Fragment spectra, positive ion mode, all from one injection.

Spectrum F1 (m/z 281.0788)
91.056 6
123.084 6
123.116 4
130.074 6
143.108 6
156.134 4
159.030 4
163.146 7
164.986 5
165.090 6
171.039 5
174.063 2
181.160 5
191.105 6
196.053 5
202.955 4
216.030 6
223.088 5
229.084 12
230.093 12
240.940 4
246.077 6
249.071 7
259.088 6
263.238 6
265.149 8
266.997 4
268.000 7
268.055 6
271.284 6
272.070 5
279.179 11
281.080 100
Tentative composition C15H14NaO4+. RT = 548 s

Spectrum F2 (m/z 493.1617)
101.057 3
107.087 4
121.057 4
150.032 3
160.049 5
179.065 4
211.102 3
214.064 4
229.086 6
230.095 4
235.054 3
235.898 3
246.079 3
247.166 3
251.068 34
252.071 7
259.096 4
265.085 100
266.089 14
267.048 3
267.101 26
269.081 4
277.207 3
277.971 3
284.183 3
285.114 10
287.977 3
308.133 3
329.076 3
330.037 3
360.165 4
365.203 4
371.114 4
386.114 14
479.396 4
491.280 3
C29H26NaO6+; most likely C29H26O6 as [M+Na]+. No structure assigned. Estimated probability 0.76. RT = 566 s

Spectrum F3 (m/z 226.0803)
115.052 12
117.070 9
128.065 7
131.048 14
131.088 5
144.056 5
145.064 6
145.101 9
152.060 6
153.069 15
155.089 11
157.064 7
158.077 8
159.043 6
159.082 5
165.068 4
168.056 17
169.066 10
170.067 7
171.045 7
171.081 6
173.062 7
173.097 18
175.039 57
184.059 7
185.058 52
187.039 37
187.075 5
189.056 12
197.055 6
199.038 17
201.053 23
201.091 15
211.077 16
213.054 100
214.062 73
No formula scored well. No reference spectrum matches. RT = 551 s

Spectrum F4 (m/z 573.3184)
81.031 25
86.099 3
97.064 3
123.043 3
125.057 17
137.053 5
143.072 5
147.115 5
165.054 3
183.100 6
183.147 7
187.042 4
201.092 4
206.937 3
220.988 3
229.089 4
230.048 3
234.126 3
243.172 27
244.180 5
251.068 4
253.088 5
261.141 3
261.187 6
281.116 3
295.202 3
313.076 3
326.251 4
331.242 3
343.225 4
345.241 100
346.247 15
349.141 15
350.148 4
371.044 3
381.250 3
Tentative composition C34H46NaO6+. Estimated probability 0.57. RT = 594 s

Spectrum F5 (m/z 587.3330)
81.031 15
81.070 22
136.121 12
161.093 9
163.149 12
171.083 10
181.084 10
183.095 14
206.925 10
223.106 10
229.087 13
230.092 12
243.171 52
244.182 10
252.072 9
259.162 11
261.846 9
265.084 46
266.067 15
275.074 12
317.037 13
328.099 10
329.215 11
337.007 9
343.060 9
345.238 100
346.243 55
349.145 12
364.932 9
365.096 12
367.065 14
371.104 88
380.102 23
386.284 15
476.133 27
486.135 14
By mass alone: 163.149 C12H19+, 81.070 C6H9+. No formula scored well. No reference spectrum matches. RT = 537 s

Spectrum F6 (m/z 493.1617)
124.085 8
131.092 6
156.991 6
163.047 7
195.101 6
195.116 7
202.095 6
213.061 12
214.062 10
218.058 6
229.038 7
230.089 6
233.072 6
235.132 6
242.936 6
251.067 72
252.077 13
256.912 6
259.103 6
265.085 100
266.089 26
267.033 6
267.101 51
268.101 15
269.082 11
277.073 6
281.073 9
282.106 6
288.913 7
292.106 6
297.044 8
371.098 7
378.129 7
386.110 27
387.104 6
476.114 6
Tentative composition C29H26NaO6+. Estimated probability 0.69. RT = 537 s

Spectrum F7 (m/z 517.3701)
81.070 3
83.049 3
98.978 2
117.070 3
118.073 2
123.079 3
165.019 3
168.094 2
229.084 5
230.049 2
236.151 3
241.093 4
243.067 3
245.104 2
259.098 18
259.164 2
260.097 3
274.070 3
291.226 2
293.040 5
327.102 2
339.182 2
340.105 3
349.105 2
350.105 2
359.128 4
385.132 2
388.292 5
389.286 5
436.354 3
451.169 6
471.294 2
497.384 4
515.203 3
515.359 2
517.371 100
By mass alone: 117.070 C9H9+, 83.049 C5H7O+, 81.070 C6H9+. No formula scored well. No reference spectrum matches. RT = 500 s

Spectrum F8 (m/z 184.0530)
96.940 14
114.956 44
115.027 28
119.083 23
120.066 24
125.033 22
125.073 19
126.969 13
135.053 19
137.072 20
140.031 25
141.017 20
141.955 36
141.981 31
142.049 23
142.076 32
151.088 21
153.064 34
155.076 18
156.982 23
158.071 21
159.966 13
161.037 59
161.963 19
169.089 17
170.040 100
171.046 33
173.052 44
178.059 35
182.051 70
By mass alone: 120.066 C4H10NO3+. No formula scored well. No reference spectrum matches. RT = 548 s

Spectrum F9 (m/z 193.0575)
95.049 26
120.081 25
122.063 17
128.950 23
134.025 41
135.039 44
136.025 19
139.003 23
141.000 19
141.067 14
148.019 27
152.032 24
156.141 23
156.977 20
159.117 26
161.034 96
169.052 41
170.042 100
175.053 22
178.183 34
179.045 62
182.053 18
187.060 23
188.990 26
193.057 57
By mass alone: 95.049 C6H7O+. No formula scored well. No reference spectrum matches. RT = 573 s

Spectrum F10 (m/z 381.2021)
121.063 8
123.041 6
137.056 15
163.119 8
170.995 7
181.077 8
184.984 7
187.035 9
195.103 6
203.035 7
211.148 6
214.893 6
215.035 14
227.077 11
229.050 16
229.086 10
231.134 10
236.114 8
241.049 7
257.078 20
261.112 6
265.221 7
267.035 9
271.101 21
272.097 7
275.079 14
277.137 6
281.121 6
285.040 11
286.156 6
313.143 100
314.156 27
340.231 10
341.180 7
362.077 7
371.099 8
Tentative composition C22H30NaO4+. A better scan would help confirm this. RT = 608 s

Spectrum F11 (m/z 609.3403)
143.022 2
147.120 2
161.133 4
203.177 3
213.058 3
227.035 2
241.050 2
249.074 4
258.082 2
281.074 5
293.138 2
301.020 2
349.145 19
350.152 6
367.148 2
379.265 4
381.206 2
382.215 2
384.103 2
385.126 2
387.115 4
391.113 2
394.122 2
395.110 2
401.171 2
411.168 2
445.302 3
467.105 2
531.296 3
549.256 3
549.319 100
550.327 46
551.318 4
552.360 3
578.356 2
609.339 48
Mass differences fit C2H4O2 to 549.319. C34H50NaO8+; most likely C34H50O8 as [M+Na]+. No structure assigned. Estimated probability 0.80. RT = 510 s

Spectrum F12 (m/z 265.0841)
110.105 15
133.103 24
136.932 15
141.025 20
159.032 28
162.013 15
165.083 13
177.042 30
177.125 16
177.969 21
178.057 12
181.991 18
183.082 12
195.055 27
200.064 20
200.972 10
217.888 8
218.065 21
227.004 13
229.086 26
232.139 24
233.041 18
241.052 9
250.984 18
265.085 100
The ion is C15H14NaO3+. Another ion of the same compound would help confirm this. Much of the strong signal is not assigned to this ion. RT = 519 s

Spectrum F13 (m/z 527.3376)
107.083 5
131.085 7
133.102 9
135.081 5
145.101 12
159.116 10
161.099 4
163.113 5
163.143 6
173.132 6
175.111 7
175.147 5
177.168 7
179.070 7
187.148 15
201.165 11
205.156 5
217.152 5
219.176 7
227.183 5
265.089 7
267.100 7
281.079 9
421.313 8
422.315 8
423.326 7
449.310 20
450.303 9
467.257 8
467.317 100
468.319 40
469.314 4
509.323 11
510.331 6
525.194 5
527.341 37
Mass differences fit C2H4O2 to 467.317. C32H47O6+; most likely C32H46O6 as [M+H]+. No structure assigned. Estimated probability 0.73. RT = 510 s

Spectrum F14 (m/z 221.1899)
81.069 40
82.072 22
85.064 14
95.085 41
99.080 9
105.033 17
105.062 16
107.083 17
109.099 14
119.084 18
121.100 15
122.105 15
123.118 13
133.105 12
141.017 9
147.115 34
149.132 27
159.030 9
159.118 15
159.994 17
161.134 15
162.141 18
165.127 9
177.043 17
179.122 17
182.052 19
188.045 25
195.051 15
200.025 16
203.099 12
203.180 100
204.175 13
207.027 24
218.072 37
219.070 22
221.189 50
Mass differences fit H2O to 203.180. By mass alone: 149.132 C11H17+, 95.085 C7H11+. No formula scored well. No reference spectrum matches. RT = 540 s

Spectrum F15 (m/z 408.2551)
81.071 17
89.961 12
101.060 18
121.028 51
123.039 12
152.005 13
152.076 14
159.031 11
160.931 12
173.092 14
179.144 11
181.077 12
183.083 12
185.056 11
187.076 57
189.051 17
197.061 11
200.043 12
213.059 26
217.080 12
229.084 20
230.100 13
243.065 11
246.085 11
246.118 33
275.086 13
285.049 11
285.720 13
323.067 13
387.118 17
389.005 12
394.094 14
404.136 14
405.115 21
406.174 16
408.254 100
Tentative composition C26H34NO3+. A better scan would help confirm this. Much of the strong signal is not assigned to this ion. RT = 545 s

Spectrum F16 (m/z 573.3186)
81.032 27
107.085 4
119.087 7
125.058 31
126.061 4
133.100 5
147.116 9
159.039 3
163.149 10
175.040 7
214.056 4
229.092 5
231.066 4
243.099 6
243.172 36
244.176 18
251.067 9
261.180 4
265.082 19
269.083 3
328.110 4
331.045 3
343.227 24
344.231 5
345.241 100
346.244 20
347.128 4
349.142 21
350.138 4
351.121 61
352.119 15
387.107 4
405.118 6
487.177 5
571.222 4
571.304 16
Tentative composition C34H46NaO6+. Estimated probability 0.59. RT = 498 s

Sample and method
Organism: Citrus sinensis
Acquired on: maXis 4G
Preparation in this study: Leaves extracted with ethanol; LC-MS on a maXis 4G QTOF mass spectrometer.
Run details: method: maXis 4G LC-MS; extract: ethanol; material: leaf
Data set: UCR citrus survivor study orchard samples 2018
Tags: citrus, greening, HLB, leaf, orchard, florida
